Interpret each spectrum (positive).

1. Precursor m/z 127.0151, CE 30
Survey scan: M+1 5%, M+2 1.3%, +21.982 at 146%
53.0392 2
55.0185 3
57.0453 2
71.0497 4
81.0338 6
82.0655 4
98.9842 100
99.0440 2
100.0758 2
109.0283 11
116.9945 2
Tentative composition C4H8KO2+. This ion alone may not settle the call. (p = 0.88). Eluted at 88 s.
Peak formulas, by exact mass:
  71.0497 = C4H7O+
  98.9842 = C2H4KO2+

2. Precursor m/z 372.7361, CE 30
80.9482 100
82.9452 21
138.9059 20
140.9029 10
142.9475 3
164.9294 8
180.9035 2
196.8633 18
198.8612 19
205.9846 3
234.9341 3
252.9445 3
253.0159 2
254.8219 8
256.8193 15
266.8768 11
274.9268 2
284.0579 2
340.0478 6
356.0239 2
Likely inorganic or metal-containing ion. (p = 0.80). Eluted at 93 s.

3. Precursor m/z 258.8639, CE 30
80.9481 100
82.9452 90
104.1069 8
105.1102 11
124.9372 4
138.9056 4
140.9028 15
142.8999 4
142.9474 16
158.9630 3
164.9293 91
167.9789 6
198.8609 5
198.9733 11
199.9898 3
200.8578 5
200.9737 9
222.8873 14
Likely inorganic or metal-containing ion. (p = 0.80) The spectrum may be mixed. Eluted at 98 s.

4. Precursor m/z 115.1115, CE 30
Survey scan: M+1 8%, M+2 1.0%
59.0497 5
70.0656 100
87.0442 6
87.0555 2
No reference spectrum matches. Formula: undetermined. Fragments with one fitting formula: 70.0656 C4H8N+. Eluted at 111 s.

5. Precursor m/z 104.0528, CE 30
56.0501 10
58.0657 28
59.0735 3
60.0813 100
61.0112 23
Tentative composition C4H10NS+. Possibly formed in the source. (p = 0.87) The spectrum may be mixed. Eluted at 119 s.
Peak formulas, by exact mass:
  56.0501 = C3H6N+
  58.0657 = C3H8N+
  60.0813 = C3H10N+
  61.0112 = C2H5S+

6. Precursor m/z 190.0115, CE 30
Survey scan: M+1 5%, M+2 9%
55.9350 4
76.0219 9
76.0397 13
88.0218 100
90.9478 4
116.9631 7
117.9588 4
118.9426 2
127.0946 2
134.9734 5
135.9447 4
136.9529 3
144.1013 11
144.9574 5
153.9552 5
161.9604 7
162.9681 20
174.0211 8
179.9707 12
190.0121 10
Likely inorganic or metal-containing ion. This scan alone may not settle the call. (p = 0.78). Eluted at 123 s.

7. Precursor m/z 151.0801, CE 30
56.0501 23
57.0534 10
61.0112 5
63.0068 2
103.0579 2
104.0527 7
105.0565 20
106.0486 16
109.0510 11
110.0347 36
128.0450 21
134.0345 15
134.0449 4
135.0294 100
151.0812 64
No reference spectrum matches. Formula: undetermined. The spectrum may be mixed. Eluted at 123 s.

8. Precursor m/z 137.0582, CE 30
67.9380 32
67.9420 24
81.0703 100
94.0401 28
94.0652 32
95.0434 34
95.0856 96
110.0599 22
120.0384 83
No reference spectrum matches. Formula: undetermined. Fragments with one fitting formula: 94.0401 C4H4N3+, 81.0703 C6H9+. The spectrum may be mixed. Eluted at 128 s.

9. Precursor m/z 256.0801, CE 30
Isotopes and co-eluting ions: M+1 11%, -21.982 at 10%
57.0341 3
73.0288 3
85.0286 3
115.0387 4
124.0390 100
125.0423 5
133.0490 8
Likely ribosylnicotinic acid, O=C([O-])c1ccc[n+](C2OC(CO)C(O)C2O)c1 (C11H14NO6, [M]+). Class: Organooxygen compounds. (p = 0.83). Eluted at 132 s.
Peak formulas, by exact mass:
  124.0390 = C6H6NO2+
  133.0490 = C5H9O4+
Candidates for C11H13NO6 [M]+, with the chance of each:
  ribosylnicotinic acid, O=C([O-])c1ccc[n+](C2OC(CO)C(O)C2O)c1 (0.83)
  other (0.17)

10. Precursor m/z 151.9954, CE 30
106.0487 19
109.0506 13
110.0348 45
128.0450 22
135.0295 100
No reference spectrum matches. Formula: undetermined. The spectrum may be mixed. Eluted at 135 s.

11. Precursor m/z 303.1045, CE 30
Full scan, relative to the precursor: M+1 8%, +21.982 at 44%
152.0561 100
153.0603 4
Tentative composition C10H11N10O2+. (p = 0.81). Eluted at 135 s.
Peak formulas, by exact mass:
  152.0561 = C5H6N5O+

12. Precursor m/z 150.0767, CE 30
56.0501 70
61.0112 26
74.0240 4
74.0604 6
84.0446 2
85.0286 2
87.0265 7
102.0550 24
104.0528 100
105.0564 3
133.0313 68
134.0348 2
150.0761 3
Tentative composition C6H8N5+. Some main peaks are unassigned, so the spectrum may be mixed. The spectrum may be mixed. Eluted at 137 s.

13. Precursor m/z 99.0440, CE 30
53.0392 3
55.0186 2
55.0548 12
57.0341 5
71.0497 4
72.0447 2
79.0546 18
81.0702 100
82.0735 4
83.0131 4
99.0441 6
Ion C5H7O2+, likely [M+H]+ of C5H6O2; structure open. The spectrum may be mixed. Eluted at 143 s.

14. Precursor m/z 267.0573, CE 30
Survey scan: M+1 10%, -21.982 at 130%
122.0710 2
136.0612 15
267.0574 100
Likely Pseudouridine, O=c1[nH]cc(C2OC(CO)C(O)C2O)c(=O)[nH]1 (C9H12N2O6, [M+Na]+). This ion alone may not settle the call. (p = 0.81). Eluted at 144 s.

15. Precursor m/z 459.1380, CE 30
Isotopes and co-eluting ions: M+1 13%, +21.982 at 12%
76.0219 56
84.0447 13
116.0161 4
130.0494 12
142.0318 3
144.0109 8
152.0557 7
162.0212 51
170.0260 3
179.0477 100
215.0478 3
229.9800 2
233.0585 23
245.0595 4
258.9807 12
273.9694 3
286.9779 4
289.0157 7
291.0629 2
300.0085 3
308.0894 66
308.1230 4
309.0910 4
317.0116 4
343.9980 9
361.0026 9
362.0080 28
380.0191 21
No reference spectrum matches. Candidate ion formulas, none certain: C23H27N2O4S2+, score 0.15. Fragments with one fitting formula: 130.0494 C5H8NO3+, 84.0447 C4H6NO+. Eluted at 149 s.

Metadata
Species: Homo sapiens
Time: 72 h pyruvate deprivation
Genotype: SIRT3 knockdown (shSIRT3)
Method: positive mode, HSS T3 reversed phase
Strain: RKO
Treatment: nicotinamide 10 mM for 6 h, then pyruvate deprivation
Material: colorectal cancer cells
Project: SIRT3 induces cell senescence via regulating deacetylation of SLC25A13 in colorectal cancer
